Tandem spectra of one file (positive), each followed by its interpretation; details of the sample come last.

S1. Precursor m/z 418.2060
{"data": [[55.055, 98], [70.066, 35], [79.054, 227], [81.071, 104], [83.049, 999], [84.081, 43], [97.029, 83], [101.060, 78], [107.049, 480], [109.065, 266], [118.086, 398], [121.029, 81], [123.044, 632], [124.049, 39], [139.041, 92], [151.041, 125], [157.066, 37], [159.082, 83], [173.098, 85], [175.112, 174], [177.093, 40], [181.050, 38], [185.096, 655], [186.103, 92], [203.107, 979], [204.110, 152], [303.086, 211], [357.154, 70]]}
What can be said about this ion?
Fragments with one fitting formula: 118.086 C5H12NO2+, 101.060 C5H9O2+, 97.029 C5H5O2+, 81.071 C6H9+, 79.054 C6H7+, 55.055 C4H7+. Formula: undetermined. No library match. tR 86 s.

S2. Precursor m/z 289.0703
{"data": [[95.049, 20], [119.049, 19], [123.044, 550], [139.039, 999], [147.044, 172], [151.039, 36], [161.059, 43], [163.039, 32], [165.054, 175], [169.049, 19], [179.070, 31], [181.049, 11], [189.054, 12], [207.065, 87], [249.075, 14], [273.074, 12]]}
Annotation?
C15H13O6+; most likely C15H12O6 as [M+H]+. No structure assigned. Likely class: Flavonoids. Estimated probability 0.80. tR 72 s.
Peaks: m/z 123.044 C7H7O2+; m/z 139.039 C7H7O3+; m/z 147.044 C9H7O2+; m/z 161.059 C10H9O2+; m/z 165.054 C9H9O3+; m/z 207.065 C11H11O4+ loss of C4H2O2
Chance of each structure: O=C1C=CC(C2Oc3cc(O)cc(O)c3CC2O)=CC1=O as [M+H]+ 0.18; Epigallocatechin, Oc1cc(O)c2c(c1)OC(c1cc(O)c(O)c(O)c1)C(O)C2 as [M+H-H2O]+ 0.05; Oc1ccc2c(c1)OC1c3c(O)cc(O)cc3OC2C1O as [M+H]+ 0.03; other 0.74

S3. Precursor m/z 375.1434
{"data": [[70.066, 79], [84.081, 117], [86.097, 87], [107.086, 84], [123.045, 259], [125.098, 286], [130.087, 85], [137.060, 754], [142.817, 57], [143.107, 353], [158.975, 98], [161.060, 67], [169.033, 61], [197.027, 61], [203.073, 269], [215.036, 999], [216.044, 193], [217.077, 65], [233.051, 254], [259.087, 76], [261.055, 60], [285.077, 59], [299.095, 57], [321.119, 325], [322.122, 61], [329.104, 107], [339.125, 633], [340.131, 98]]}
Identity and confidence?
Losses from the precursor: C2H6O to 329.104. Fragments with one fitting formula: 123.045 C7H7O2+, 107.086 C8H11+, 86.097 C5H12N+, 84.081 C5H10N+, 70.066 C4H8N+. Formula: undetermined. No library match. tR 50 s.

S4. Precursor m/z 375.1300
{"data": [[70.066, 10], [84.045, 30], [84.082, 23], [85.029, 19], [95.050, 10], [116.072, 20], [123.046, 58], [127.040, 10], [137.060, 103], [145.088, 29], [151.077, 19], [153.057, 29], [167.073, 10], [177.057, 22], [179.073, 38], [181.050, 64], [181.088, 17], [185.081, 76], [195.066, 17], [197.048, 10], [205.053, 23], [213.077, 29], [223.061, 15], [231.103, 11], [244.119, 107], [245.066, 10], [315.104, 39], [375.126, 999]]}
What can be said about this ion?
Losses from the precursor: C6H10O5 to 213.077, C6H12O6 to 195.066. Fragments with one fitting formula: 116.072 C5H10NO2+, 95.050 C6H7O+, 85.029 C4H5O2+, 84.082 C5H10N+, 84.045 C4H6NO+, 70.066 C4H8N+. Often a marker: 84.082 (lysine or pipecolate immonium), 84.045 (glutamate or glutamine fragment); isomers are possible. Formula: undetermined. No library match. tR 96 s.

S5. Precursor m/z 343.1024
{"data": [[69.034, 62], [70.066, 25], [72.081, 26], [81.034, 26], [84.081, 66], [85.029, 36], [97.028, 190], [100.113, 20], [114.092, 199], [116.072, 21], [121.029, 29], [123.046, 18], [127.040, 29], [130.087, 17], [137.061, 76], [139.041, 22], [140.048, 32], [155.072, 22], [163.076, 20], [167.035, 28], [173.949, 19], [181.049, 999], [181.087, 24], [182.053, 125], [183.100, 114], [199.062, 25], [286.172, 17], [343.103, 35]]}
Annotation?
Best ion formula, uncertain: C15H19O9+. This spectrum alone may not be enough to confirm it. Estimated probability 0.54. tR 56 s.
Peaks: m/z 69.034 C4H5O+; m/z 97.028 C5H5O2+; m/z 181.049 C9H9O4+; m/z 343.103 C15H19O9+ (precursor)
Chance of each structure for C15H20O10 [M+H-H2O]+: COc1cc(C(=O)OCC2OC(O)C(O)C(O)C2O)cc(OC)c1O 0.20; Benzoic acid + 1O, 2MeO, O-Hex, COc1cc(C(=O)OC2OC(CO)C(O)C(O)C2O)cc(OC)c1O 0.04; other 0.76

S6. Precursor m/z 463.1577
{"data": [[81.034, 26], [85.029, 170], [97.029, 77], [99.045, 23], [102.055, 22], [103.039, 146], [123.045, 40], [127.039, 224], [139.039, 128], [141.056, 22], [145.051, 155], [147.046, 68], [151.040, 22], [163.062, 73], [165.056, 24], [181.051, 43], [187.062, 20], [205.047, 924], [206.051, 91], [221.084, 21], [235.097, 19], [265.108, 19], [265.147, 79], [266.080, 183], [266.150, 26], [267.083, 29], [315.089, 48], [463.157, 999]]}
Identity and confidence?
C21H28NaO10+; most likely C21H28O10 as [M+Na]+. No structure assigned. A better scan would help confirm this. Estimated probability 0.86. tR 90 s.
Peaks: m/z 85.029 C4H5O2+; m/z 97.029 C5H5O2+; m/z 103.039 C4H7O3+; m/z 123.045 C7H7O2+; m/z 127.039 C6H7O3+; m/z 139.039 C7H7O3+; m/z 181.051 C9H9O4+; m/z 205.047 C9H10NaO4+; m/z 463.157 C21H28NaO10+ (precursor)
Chance of each structure for C21H28O10 [M+Na]+: COc1cc(C(O)C(CO)Oc2c(OC)cc(C(O)C(O)CO)cc2OC)ccc1O 0.17; other 0.83

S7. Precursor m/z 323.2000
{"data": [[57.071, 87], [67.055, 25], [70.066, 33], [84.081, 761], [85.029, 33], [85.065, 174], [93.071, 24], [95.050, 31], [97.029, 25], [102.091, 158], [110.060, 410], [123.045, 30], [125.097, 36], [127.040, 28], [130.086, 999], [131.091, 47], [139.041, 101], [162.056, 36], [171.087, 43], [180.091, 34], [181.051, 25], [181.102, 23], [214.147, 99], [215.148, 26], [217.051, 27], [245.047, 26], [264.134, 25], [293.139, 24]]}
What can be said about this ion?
Fragments with one fitting formula: 85.065 C5H9O+, 84.081 C5H10N+, 57.071 C4H9+. Often a marker: 84.081 (lysine or pipecolate immonium); isomers are possible. Formula: undetermined. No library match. tR 52 s.

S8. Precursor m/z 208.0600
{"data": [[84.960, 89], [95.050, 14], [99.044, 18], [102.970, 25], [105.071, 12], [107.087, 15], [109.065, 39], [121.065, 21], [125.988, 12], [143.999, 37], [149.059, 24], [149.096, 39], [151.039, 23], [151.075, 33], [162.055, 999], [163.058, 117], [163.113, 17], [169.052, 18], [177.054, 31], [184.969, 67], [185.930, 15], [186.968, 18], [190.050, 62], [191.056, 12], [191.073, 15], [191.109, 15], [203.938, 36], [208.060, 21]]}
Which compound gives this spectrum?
C10H10NO4+; most likely C10H9NO4 as [M+H]+. No structure assigned. Estimated probability 0.88. tR 82 s.
Peaks: m/z 162.055 C9H8NO2+ loss of CH2O2; m/z 190.050 C10H8NO3+ loss of H2O; m/z 208.060 C10H10NO4+ (precursor)

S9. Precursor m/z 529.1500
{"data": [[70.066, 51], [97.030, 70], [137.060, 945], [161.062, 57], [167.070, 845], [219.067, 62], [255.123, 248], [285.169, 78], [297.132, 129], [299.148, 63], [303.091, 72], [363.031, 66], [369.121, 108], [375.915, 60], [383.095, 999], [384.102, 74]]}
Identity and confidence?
Best ion formula, uncertain: C21H30NaO14+. This ion alone may not settle the call. Estimated probability 0.71. tR 91 s.
Peaks: m/z 97.030 C5H5O2+; m/z 137.060 C8H9O2+; m/z 167.070 C9H11O3+; m/z 255.123 C13H19O5+; m/z 303.091 C9H19O11+; m/z 369.121 C17H21O9+; m/z 383.095 C15H20NaO10+

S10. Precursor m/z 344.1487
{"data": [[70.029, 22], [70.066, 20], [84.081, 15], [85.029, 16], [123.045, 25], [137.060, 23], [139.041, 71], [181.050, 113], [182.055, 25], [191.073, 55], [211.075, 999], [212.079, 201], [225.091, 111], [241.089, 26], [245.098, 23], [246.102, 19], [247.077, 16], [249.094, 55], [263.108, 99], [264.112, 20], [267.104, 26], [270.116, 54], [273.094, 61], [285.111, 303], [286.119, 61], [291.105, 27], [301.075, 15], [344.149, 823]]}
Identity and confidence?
Best ion formula, uncertain: C19H22NO5+. Estimated probability 0.84. tR 74 s.
Peaks: m/z 181.050 C9H9O4+; m/z 211.075 C14H11O2+; m/z 225.091 C15H13O2+; m/z 263.108 C18H15O2+ loss of CH7NO3; m/z 285.111 C17H17O4+ loss of C2H5NO; m/z 344.149 C19H22NO5+ (precursor)

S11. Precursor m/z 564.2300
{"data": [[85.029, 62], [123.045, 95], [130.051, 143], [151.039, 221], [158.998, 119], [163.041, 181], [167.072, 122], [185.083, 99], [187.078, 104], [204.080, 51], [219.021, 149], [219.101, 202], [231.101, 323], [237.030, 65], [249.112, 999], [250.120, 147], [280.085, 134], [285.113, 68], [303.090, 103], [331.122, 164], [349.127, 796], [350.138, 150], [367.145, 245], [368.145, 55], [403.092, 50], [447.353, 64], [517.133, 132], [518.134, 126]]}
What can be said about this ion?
Fragments with one fitting formula: 123.045 C7H7O2+, 85.029 C4H5O2+. Formula: undetermined. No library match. tR 99 s.

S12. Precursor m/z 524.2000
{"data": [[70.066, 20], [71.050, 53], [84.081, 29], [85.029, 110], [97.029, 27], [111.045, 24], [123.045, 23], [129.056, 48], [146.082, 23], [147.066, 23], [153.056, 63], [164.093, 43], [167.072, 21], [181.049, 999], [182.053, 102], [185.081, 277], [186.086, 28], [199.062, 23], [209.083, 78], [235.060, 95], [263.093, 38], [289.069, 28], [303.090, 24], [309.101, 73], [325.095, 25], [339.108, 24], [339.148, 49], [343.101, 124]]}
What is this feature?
C21H34NO14+; most likely C21H30O14 as [M+NH4]+. No structure assigned. Estimated probability 0.78. tR 100 s.
Peaks: m/z 71.050 C4H7O+; m/z 85.029 C4H5O2+; m/z 181.049 C9H9O4+; m/z 185.081 C9H13O4+; m/z 235.060 C12H11O5+; m/z 343.101 C15H19O9+

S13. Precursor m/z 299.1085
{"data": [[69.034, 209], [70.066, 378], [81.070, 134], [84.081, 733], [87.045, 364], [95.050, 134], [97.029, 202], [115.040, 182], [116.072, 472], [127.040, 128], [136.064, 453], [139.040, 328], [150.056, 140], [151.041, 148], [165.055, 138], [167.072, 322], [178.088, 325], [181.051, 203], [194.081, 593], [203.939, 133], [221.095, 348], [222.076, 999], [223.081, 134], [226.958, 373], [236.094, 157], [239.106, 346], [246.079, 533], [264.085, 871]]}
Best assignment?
Fragments with one fitting formula: 116.072 C5H10NO2+, 87.045 C4H7O2+, 84.081 C5H10N+, 81.070 C6H9+, 70.066 C4H8N+, 69.034 C4H5O+. Often a marker: 84.081 (lysine or pipecolate immonium), 70.066 (proline immonium); isomers are possible. Formula: undetermined. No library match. tR 43 s.

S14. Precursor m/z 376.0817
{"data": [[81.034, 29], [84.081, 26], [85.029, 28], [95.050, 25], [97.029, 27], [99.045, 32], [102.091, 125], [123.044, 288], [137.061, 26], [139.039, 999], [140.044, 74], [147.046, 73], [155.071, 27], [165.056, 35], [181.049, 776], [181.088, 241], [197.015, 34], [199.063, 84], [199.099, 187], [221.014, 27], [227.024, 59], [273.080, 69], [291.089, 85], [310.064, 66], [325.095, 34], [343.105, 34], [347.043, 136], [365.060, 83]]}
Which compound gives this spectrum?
Candidate ion formulas, none certain: C16H19NNaO6S+, score 0.12. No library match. tR 78 s.

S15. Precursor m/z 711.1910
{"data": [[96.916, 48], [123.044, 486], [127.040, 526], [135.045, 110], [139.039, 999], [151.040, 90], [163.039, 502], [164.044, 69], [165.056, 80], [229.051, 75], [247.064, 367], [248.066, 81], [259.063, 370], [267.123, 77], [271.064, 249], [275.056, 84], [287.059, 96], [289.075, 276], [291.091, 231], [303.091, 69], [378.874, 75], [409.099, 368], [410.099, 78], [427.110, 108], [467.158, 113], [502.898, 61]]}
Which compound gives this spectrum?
C35H35O16+; most likely C35H34O16 as [M+H]+. No structure assigned. Estimated probability 0.72. tR 66 s.
Peaks: m/z 123.044 C7H7O2+; m/z 135.045 C8H7O2+; m/z 139.039 C7H7O3+; m/z 151.040 C8H7O3+; m/z 163.039 C9H7O3+; m/z 267.123 C14H19O5+; m/z 271.064 C8H15O10+; m/z 275.056 C14H11O6+; m/z 287.059 C8H15O11+; m/z 289.075 C8H17O11+; m/z 291.091 C8H19O11+; m/z 303.091 C9H19O11+; m/z 409.099 C15H21O13+; m/z 427.110 C15H23O14+

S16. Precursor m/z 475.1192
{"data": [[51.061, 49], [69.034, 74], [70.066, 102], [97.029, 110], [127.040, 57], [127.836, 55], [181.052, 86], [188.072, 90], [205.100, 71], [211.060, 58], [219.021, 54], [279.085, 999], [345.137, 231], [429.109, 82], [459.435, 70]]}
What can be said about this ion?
Fragments with one fitting formula: 97.029 C5H5O2+, 70.066 C4H8N+. Formula: undetermined. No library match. tR 42 s.

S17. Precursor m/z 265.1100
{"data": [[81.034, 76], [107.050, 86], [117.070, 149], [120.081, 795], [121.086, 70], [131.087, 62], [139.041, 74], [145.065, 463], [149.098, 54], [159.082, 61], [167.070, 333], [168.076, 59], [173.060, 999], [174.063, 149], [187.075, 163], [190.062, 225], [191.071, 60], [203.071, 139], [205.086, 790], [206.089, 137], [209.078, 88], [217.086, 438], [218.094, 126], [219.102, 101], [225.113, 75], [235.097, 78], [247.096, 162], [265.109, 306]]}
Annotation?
Likely calcium adduct ion: CaC11H19N3O2+. Estimated probability 0.63. tR 71 s.

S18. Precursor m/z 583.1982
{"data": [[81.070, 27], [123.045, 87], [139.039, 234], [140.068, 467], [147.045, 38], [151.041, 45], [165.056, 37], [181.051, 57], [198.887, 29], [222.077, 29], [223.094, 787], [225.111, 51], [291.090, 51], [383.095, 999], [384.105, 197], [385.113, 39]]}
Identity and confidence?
C25H36NaO14+; most likely C25H36O14 as [M+Na]+. No structure assigned. Estimated probability 0.72. tR 83 s.
Peaks: m/z 123.045 C7H7O2+; m/z 139.039 C7H7O3+; m/z 223.094 C10H16NaO4+; m/z 225.111 C12H17O4+; m/z 291.090 C8H19O11+

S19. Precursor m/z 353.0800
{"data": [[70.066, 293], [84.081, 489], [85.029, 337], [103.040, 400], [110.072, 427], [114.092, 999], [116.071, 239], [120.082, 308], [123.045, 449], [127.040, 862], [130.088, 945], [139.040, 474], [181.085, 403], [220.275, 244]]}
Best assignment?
Fragments with one fitting formula: 123.045 C7H7O2+, 120.082 C8H10N+, 116.071 C5H10NO2+, 114.092 C6H12NO+, 85.029 C4H5O2+, 84.081 C5H10N+, 70.066 C4H8N+. Often a marker: 120.082 (phenylalanine immonium), 84.081 (lysine or pipecolate immonium), 70.066 (proline immonium); isomers are possible. Formula: undetermined. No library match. tR 58 s.

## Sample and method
Species: Homo sapiens
Mass spectrometer: Q Exactive
Preparation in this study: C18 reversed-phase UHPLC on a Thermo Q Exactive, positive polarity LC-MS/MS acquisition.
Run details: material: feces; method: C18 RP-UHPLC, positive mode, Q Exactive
Study: ONR HumanStudy
MassIVE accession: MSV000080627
